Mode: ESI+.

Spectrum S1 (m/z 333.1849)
83.0865 | 3 / 91.0548 | 5 "C7H7+" / 109.1017 | 4 "C8H13+" / 123.0802 | 4 / 135.1171 | 3 / 147.1176 | 3 / 159.1167 | 4 / 227.1443 | 3 / 235.1109 | 4 / 248.0825 | 6 / 263.1065 | 100 "C18H15O2+ (loss of C5H10)" / 264.1097 | 8 / 269.1893 | 11 / 287.1994 | 15 / 315.1940 | 11 / 333.1832 | 28 "C23H25O2+ (precursor)"
Interpretation: Tentatively CC1(C)CCC(C)(C)c2cc(C#Cc3ccc(C(=O)O)cc3)ccc21 (C23H24O2, [M+H]+). It comes off at 7.4 min.
Candidates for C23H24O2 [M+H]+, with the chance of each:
  CC1(C)CCC(C)(C)c2cc(C#Cc3ccc(C(=O)O)cc3)ccc21 (0.57)
  not listed (0.43)

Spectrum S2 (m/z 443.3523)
63.9476 | 3 / 81.0706 | 6 "C6H9+" / 107.1163 | 4 / 109.1017 | 7 "C8H13+" / 122.0877 | 4 / 166.0374 | 4 / 187.1116 | 100 "C13H15O+" / 188.1145 | 7 / 269.1885 | 10 / 378.3416 | 5
Interpretation: Best ion formula, uncertain: C29H47O3+. It comes off at 7.4 min.

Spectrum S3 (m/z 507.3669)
55.0550 | 35 "C4H7+" / 57.0706 | 9 "C4H9+" / 67.0548 | 45 "C5H7+" / 69.0706 | 16 "C5H9+" / 79.0547 | 12 "C6H7+" / 81.0704 | 67 "C6H9+" / 83.0861 | 31 "C6H11+" / 91.0549 | 11 "C7H7+" / 93.0704 | 19 "C7H9+" / 95.0859 | 58 "C7H11+" / 97.1016 | 87 "C7H13+" / 105.0705 | 8 "C8H9+" / 107.0857 | 34 "C8H11+" / 109.1013 | 34 "C8H13+" / 119.0861 | 9 "C9H11+" / 121.1018 | 11 "C9H13+" / 123.1171 | 11 "C9H15+" / 125.0961 | 100 "C8H13O+" / 171.1006 | 11 / 189.1116 | 49 / 227.1267 | 21 / 245.1395 | 11 "C12H21O5+"
Interpretation: Best ion formula, uncertain: C30H51O6+. It comes off at 7.1 min.

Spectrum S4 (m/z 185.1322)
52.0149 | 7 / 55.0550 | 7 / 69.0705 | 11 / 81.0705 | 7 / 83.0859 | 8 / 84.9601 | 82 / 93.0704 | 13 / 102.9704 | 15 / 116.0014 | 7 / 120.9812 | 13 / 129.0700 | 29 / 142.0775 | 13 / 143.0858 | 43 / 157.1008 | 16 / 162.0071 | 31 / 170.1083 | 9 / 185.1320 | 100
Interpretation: Best ion formula, uncertain: C14H17+. It comes off at 6.4 min.

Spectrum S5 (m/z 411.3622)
67.9641 | 6 / 81.0705 | 26 "C6H9+" / 157.1008 | 10 "C12H13+" / 221.1415 | 7 / 339.2945 | 8 / 411.3618 | 100 "C29H47O+ (precursor)"
Interpretation: Ion formula C29H47O+; adduct and structure open. This scan alone may not settle the call. It comes off at 7.7 min.

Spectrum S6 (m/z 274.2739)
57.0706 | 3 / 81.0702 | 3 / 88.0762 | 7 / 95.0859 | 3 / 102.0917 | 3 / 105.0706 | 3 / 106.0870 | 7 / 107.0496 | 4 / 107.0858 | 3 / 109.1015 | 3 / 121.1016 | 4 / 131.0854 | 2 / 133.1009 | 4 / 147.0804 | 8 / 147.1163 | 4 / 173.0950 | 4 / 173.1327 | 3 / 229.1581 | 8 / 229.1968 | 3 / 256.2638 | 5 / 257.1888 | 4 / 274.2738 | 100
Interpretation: Best ion formula, uncertain: C16H36NO2+. It comes off at 6.7 min.

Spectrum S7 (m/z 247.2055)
57.0706 | 3 "C4H9+ (loss of C13H18O)" / 67.0548 | 3 "C5H7+ (loss of C12H20O)" / 71.0861 | 2 "C5H11+ (loss of C12H16O)" / 81.0705 | 3 "C6H9+ (loss of C11H18O)" / 91.0543 | 5 "C7H7+ (loss of C10H20O)" / 95.0859 | 4 "C7H11+ (loss of C10H16O)" / 105.0700 | 4 "C8H9+ (loss of C9H18O)" / 107.0855 | 3 "C8H11+ (loss of C9H16O)" / 119.0855 | 4 "C9H11+ (loss of C8H16O)" / 121.1016 | 5 "C9H13+ (loss of C8H14O)" / 124.0868 | 26 / 131.0855 | 3 "C10H11+ (loss of C7H16O)" / 141.1268 | 2 "C9H17O+ (loss of C8H10)" / 145.1018 | 3 "C11H13+ (loss of C6H14O)" / 149.0965 | 3 "C10H13O+ (loss of C7H14)" / 161.1328 | 2 "C12H17+ (loss of C5H10O)" / 177.1275 | 2 "C12H17O+ (loss of C5H10)" / 201.1276 | 2 / 201.1635 | 7 "C15H21+ (loss of C2H6O)" / 219.1708 | 2 / 228.8682 | 2 / 247.2054 | 100 "C17H27O+ (precursor)"
Interpretation: Ion formula C17H27O+; adduct and structure open. It comes off at 6.4 min.
Candidates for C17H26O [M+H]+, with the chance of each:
  heptadeca-2,4,6,8-tetraenal, CCCCCCCCC=CC=CC=CC=CC=O (0.06)
  not listed (0.94)

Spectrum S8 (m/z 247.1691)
67.8976 | 3 / 69.0704 | 3 / 88.0761 | 3 / 93.0700 | 4 "C7H9+ (loss of C9H14O2)" / 103.9223 | 3 / 105.0704 | 5 "C8H9+ (loss of C8H14O2)" / 107.0860 | 5 "C8H11+ (loss of C8H12O2)" / 109.1021 | 3 / 119.0855 | 6 "C9H11+ (loss of C7H12O2)" / 121.1011 | 3 / 124.0870 | 62 / 131.0848 | 4 / 133.1013 | 4 / 145.1009 | 20 "C11H13+ (loss of C5H10O2)" / 159.1165 | 9 "C12H15+ (loss of C4H8O2)" / 159.1293 | 3 / 173.1320 | 5 "C13H17+ (loss of C3H6O2)" / 194.0307 | 4 / 201.1636 | 100 "C15H21+ (loss of CH2O2)" / 202.1660 | 5 / 229.1579 | 8 / 247.1691 | 42 "C16H23O2+ (precursor)"
Interpretation: Best ion formula, uncertain: C16H23O2+. This scan alone may not settle the call. It comes off at 7.5 min.

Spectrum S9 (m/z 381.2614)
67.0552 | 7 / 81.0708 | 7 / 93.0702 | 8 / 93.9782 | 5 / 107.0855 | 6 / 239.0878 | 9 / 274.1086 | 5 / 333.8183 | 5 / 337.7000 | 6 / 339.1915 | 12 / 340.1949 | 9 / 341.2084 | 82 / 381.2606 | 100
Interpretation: By mass alone: 107.0855 C8H11+, 93.0702 C7H9+. It comes off at 6.5 min.

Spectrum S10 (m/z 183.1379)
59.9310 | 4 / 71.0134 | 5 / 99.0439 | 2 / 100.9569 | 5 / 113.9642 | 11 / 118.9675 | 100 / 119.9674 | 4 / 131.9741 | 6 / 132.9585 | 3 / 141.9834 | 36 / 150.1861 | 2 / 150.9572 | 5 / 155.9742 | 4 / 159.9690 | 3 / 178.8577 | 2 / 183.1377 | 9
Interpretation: C11H19O2+; most likely C11H18O2 as [M+H]+. No structure assigned. Much of the strong signal is not assigned to this ion. It comes off at 7.8 min.

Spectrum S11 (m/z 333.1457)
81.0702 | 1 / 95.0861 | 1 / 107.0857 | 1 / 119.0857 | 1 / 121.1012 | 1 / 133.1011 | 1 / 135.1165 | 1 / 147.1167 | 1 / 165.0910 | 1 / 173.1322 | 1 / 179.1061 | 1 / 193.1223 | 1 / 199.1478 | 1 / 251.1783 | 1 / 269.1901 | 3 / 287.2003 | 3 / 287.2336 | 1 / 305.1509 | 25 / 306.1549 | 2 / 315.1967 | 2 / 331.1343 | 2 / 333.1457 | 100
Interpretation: Ion formula C20H22NaO3+; adduct and structure open. Another ion of the same compound would help confirm this. It comes off at 6.3 min.

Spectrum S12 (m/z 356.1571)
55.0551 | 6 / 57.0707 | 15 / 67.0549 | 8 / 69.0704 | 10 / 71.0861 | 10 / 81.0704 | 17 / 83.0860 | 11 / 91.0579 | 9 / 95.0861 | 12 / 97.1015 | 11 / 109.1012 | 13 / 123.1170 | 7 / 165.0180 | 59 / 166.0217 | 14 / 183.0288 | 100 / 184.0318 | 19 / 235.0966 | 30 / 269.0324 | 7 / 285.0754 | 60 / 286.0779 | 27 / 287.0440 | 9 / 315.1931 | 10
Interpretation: By mass alone: 123.1170 C9H15+, 109.1012 C8H13+, 97.1015 C7H13+, 95.0861 C7H11+, 83.0860 C6H11+, 81.0704 C6H9+, 71.0861 C5H11+, 69.0704 C5H9+, 67.0549 C5H7+. It comes off at 6.7 min.

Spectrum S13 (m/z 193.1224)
58.0660 | 9 / 67.0549 | 5 "C5H7+ (loss of C7H10O2)" / 81.0341 | 5 "C5H5O+ (loss of C7H12O)" / 81.0705 | 7 "C6H9+ (loss of C6H8O2)" / 91.0548 | 6 "C7H7+ (loss of C5H10O2)" / 93.0705 | 8 "C7H9+ (loss of C5H8O2)" / 95.0497 | 5 "C6H7O+ (loss of C6H10O)" / 95.0860 | 13 "C7H11+ (loss of C5H6O2)" / 105.0704 | 13 "C8H9+ (loss of C4H8O2)" / 107.0858 | 9 "C8H11+ (loss of C4H6O2)" / 109.1015 | 7 "C8H13+ (loss of C4H4O2)" / 119.0858 | 15 "C9H11+ (loss of C3H6O2)" / 121.1013 | 6 "C9H13+ (loss of C3H4O2)" / 133.1010 | 14 "C10H13+ (loss of C2H4O2)" / 135.0443 | 22 "C8H7O2+ (loss of C4H10)" / 135.1169 | 6 "C10H15+ (loss of C2H2O2)" / 147.1169 | 100 "C11H15+ (loss of CH2O2)" / 149.1325 | 9 "C11H17+ (loss of CO2)" / 165.1274 | 8 "C11H17O+ (loss of CO)" / 175.1120 | 7 "C12H15O+ (loss of H2O)" / 175.1481 | 23 / 193.1221 | 32 "C12H17O2+ (precursor)"
Interpretation: [M+H-H2O]+ of C12H18O3; a weak lead is Jasmonic acid, CCC=CCC1C(=O)CCC1CC(=O)O or something close to it. It comes off at 6.5 min.
Candidates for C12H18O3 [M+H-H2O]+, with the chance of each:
  Jasmonic acid, CCC=CCC1C(=O)CCC1CC(=O)O (0.13)
  not listed (0.87)

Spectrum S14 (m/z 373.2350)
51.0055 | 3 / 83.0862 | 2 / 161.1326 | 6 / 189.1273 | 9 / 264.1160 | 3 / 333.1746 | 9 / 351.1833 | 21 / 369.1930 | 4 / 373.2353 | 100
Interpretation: By mass alone: 161.1326 C12H17+, 83.0862 C6H11+. It comes off at 6.5 min.

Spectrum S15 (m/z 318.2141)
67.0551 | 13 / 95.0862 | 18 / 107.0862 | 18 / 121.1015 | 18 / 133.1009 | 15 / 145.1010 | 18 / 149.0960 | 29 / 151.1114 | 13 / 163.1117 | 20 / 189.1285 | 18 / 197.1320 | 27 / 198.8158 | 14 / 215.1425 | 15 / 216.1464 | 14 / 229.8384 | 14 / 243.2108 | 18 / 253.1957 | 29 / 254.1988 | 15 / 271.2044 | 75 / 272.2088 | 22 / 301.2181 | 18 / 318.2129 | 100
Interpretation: Best ion formula, uncertain: C20H29O3+. The selected precursor is its M+1 isotope peak. It comes off at 7.6 min.

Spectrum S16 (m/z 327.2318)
81.0706 | 20 "C6H9+" / 83.0861 | 11 "C6H11+" / 95.0162 | 13 / 95.0863 | 13 "C7H11+" / 107.0860 | 12 "C8H11+" / 109.1014 | 17 "C8H13+" / 119.0859 | 10 "C9H11+" / 121.1010 | 10 "C9H13+" / 131.0852 | 11 "C10H11+ (loss of C12H20O2)" / 133.1017 | 13 "C10H13+ (loss of C12H18O2)" / 145.1007 | 10 "C11H13+ (loss of C11H18O2)" / 147.1175 | 17 "C11H15+ (loss of C11H16O2)" / 149.1325 | 10 "C11H17+ (loss of C11H14O2)" / 159.1168 | 14 "C12H15+ (loss of C10H16O2)" / 173.1329 | 20 "C13H17+ (loss of C9H14O2)" / 201.1644 | 11 "C15H21+ (loss of C7H10O2)" / 245.1534 | 96 "C16H21O2+ (loss of C6H10)" / 246.1567 | 14 / 257.1532 | 100 / 281.2253 | 21 / 284.2583 | 15 / 327.2312 | 91 "C22H31O2+ (precursor)"
Interpretation: Ion formula C22H31O2+; adduct and structure open. It comes off at 6.9 min.

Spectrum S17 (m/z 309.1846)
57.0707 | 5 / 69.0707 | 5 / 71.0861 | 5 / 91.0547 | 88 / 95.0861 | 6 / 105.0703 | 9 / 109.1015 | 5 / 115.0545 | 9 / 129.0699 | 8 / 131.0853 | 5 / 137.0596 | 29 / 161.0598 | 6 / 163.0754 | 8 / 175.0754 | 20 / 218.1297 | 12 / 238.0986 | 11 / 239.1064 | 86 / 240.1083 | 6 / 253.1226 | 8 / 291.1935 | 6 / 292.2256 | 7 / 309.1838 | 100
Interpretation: By mass alone: 129.0699 C10H9+, 115.0545 C9H7+, 109.1015 C8H13+, 105.0703 C8H9+, 95.0861 C7H11+, 91.0547 C7H7+, 71.0861 C5H11+. Commonly read as 91.0547 (benzyl or tropylium), though other structures fit. It comes off at 6.9 min.

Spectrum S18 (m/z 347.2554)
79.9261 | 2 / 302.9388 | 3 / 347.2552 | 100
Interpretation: Ion formula C20H36NaO3+; adduct and structure open. Another ion of the same compound would help confirm this. It comes off at 7.4 min.

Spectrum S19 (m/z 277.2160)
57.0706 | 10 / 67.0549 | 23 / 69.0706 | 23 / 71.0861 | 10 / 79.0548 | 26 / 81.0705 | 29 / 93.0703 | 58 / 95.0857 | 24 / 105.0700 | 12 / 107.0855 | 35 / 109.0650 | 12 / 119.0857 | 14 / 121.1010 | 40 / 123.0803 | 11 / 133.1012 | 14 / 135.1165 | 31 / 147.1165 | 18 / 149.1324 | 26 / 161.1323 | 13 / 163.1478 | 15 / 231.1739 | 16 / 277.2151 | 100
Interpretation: Neutral losses: C2H6O to 231.1739. Formula candidates: C18H29O2+, score 0.90. Under C18H29O2+: assigned ions: 163.1478 C12H19+, 161.1323 C12H17+, 149.1324 C11H17+, 147.1165 C11H15+, 135.1165 C10H15+, 133.1012 C10H13+, 123.0803 C8H11O+, 121.1010 C9H13+, 119.0857 C9H11+, 109.0650 C7H9O+, 107.0855 C8H11+, 105.0700 C8H9+, 95.0857 C7H11+, 93.0703 C7H9+, 81.0705 C6H9+, 79.0548 C6H7+, 71.0861 C5H11+, 69.0706 C5H9+, 67.0549 C5H7+, 57.0706 C4H9+. It comes off at 7.3 min.

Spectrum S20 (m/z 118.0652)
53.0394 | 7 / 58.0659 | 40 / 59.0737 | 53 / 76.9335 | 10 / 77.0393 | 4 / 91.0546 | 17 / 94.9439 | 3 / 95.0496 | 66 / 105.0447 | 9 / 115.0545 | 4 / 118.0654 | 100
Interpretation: Ion formula C8H8N+; adduct and structure open. It comes off at 7.5 min.

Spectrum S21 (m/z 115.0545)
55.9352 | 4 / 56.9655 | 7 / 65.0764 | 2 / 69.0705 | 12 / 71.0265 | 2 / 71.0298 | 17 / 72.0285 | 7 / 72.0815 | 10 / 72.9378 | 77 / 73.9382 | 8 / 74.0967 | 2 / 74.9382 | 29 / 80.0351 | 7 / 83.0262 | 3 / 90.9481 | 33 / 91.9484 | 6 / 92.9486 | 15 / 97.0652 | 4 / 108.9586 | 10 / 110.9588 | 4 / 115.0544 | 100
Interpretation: Unknown. It comes off at 6.9 min.

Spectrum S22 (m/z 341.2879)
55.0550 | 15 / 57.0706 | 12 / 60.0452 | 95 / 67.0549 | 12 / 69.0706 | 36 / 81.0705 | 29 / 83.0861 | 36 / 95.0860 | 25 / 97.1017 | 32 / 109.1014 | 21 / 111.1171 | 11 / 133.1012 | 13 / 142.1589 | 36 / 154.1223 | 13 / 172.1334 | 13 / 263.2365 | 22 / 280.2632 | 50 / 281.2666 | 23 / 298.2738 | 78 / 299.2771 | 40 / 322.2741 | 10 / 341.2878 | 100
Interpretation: Neutral losses: C2H2O to 299.2771. By mass alone: 142.1589 C9H20N+, 133.1012 C10H13+, 111.1171 C8H15+, 109.1014 C8H13+, 97.1017 C7H13+, 95.0860 C7H11+, 83.0861 C6H11+, 81.0705 C6H9+, 69.0706 C5H9+, 67.0549 C5H7+. It comes off at 7.2 min.

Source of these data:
Acquired on: Q Exactive
Run type: blank
Method: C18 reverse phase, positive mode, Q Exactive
Title: ONR Primary - Stool and Plasma
